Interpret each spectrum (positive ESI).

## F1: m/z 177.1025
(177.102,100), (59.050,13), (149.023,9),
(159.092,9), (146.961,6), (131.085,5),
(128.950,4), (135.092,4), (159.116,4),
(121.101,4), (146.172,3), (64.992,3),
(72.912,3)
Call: Ion formula probably C10H13N2O+. This scan alone may not settle the call. tR 35 s.

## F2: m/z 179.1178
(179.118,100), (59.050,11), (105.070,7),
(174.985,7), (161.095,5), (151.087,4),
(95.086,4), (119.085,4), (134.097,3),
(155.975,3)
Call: Ion formula probably C10H15N2O+. tR 45 s.

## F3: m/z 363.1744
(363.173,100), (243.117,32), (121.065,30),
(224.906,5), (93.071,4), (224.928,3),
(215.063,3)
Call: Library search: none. Formula candidates: C27H23O+ 0.62. By mass alone: 121.065 C8H9O+. tR 129 s.

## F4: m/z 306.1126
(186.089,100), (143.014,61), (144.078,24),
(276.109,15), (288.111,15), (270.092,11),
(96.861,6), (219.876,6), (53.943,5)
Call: C14H21NNaO3S+; most likely C14H21NO3S as [M+Na]+. No structure assigned. Another ion of the same compound would help confirm this. tR 135 s.

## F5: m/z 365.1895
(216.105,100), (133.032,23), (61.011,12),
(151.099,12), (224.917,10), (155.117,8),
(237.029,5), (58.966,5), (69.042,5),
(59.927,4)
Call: Ion formula probably C19H29N2O3S+. tR 154 s.

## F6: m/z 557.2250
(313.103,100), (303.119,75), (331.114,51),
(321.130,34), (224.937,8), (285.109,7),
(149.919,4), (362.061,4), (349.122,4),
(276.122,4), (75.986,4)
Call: Ion formula probably C28H37N4O4S2+. Another ion of the same compound would help confirm this. tR 157 s.

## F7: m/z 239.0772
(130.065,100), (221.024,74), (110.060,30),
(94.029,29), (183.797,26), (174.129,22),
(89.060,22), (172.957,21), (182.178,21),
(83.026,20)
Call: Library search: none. No formula scored well. By mass alone: 110.060 C6H8NO+, 94.029 C5H4NO+, 89.060 C4H9O2+. Commonly read as 89.060 (polyethylene glycol unit), though other structures fit. tR 158 s.

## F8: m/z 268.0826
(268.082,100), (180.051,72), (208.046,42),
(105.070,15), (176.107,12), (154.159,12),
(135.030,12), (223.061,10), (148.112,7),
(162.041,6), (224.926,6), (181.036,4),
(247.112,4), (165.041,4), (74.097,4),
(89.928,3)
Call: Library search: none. No formula scored well. Losses from the precursor: CH3NO to 223.061. By mass alone: 162.041 C6H4N5O+, 148.112 C10H14N+, 135.030 C5H3N4O+, 105.070 C8H9+. tR 166 s.

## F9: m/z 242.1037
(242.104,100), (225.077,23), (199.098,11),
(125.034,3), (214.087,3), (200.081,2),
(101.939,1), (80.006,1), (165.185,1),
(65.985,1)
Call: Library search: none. No formula scored well. Losses from the precursor: NH3 to 225.077, HNCO to 199.098. tR 169 s.

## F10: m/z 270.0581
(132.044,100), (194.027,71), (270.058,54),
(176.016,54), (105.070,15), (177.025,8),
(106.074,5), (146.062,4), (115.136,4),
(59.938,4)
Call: C15H12NO2S+; most likely C15H11NO2S as [M+H]+. No structure assigned. tR 179 s.
Candidates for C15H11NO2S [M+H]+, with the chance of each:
  0.15 1-(4-hydroxyphenyl)sulfanylisoquinolin-7-ol, Oc1ccc(Sc2nccc3ccc(O)cc23)cc1
  0.85 none of these

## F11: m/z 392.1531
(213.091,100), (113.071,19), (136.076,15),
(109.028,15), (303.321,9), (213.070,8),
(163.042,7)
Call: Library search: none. No formula scored well. By mass alone: 136.076 C8H10NO+, 113.071 C5H9N2O+, 109.028 C6H5O2+. Commonly read as 136.076 (tyrosine immonium), though other structures fit. tR 183 s.

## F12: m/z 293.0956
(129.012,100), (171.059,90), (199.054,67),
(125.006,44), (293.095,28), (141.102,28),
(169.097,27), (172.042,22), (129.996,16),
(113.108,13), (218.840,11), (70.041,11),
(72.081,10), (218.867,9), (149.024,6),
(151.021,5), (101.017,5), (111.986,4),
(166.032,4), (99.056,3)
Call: C14H17N2O3S+; most likely C14H16N2O3S as [M+H]+. No structure assigned. tR 191 s.

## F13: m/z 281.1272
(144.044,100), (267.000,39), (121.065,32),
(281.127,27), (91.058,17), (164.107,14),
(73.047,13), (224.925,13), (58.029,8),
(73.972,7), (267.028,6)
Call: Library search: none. No formula scored well. By mass alone: 164.107 C10H14NO+, 144.044 C9H6NO+, 121.065 C8H9O+, 58.029 C2H4NO+. tR 212 s.

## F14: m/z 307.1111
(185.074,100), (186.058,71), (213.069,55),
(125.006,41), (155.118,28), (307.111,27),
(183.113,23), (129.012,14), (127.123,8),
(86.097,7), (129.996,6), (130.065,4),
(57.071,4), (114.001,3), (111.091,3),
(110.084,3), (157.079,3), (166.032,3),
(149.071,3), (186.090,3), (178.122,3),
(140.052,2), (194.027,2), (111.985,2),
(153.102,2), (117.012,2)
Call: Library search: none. Formula candidates: C15H19N2O3S+ 0.75. Top candidate: [M+H]+ of C15H18N2O3S. By mass alone: 155.118 C8H15N2O+, 127.123 C7H15N2+, 86.097 C5H12N+. tR 218 s.

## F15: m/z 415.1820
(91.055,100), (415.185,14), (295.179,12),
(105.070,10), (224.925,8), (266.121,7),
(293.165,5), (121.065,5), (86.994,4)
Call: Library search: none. No formula scored well. By mass alone: 105.070 C8H9+, 91.055 C7H7+. Commonly read as 91.055 (benzyl or tropylium), though other structures fit. tR 219 s.

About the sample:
Source: Escherichia coli
Acquired on: Q Exactive HF
Study design: Bacillus subtilis and Escherichia coli cultures were exposed to a pool of four xenobiotics (sulfamethoxazole, sulfadimethoxine, cyproconazole, asulam) to look for biotransformation products. Samples were taken over a time course, with a control run at each time point.
Preparation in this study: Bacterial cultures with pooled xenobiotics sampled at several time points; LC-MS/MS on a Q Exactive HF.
Run details: time: time point 8; treatment: control (no xenobiotics); method: Q Exactive HF
Title: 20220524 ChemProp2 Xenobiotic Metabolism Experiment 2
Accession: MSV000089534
